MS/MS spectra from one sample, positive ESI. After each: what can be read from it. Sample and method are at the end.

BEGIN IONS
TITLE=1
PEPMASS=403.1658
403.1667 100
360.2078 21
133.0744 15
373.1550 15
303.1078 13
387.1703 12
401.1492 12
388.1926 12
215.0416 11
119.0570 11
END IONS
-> Ion formula probably C24H23N2O4+. Another ion of the same compound would help confirm this. Retention 0.6 min.

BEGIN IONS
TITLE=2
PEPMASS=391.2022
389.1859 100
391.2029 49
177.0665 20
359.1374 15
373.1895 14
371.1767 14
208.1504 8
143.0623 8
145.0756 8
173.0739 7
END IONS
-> Ion C24H27N2O3+, likely [M+H]+ of C24H26N2O3; structure open. Retention 2.0 min.

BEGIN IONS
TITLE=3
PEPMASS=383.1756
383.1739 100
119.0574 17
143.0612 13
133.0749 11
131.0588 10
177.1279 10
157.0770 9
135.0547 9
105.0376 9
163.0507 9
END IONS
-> Ion formula probably C17H27N4O4S+. Confidence 0.59. Retention 3.1 min.
Assigned peaks: 383.1739: precursor | 177.1279: C12H17O+ | 163.0507: C8H7N2O2+ | 143.0612: C9H7N2+ | 135.0547: C7H7N2O+ | 105.0376: C4H9OS+

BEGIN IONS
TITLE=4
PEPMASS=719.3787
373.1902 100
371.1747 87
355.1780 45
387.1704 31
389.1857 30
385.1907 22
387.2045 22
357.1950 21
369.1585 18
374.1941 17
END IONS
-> Formula candidates: C34H59N2O12S+ (score 0.18, explains 100%). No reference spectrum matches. Retention 3.2 min.

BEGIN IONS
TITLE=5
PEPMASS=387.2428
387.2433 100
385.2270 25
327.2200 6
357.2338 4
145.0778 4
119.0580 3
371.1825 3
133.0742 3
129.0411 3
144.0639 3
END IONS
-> Neutral losses: C2H4O2 to 327.2200. No confident formula. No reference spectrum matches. Retention 6.0 min.

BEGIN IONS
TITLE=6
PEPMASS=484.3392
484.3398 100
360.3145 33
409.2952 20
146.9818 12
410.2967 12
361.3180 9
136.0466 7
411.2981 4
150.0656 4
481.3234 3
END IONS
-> Fragments with one fitting formula: 150.0656 C7H8N3O+. No confident formula. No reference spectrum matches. Retention 6.7 min.

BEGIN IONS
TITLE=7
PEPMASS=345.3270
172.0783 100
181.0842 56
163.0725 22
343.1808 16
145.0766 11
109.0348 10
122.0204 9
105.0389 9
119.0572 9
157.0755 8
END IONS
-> No confident formula. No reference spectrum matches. Retention 7.5 min.

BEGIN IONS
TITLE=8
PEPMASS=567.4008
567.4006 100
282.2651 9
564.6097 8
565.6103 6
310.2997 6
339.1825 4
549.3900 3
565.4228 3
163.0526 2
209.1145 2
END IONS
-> Neutral losses: H2O to 549.3900. No confident formula. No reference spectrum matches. Retention 9.5 min.

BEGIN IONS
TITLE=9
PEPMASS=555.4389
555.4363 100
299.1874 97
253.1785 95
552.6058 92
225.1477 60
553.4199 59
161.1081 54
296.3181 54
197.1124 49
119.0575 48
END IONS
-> No confident formula. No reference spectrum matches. Retention 10.3 min.

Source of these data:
Species: Sarcophyton glaucum
Instrument: maXis
Study design: Soft coral Sarcophyton colonies were collected at many reef sites and extracted for untargeted LC-MS/MS metabolomics. The design allows comparison of chemistry between two species and between genetic clades of S. glaucum.
This injection: genotype: clade D; extract: dichloromethane-methanol (1:1); method: C18 reverse phase, ESI positive, maXis; material: soft coral tissue, dried; latitude and longitude as deposited: 7.54 N, 134.47 E
Title: Sarcophyton coral samples from Palau
MassIVE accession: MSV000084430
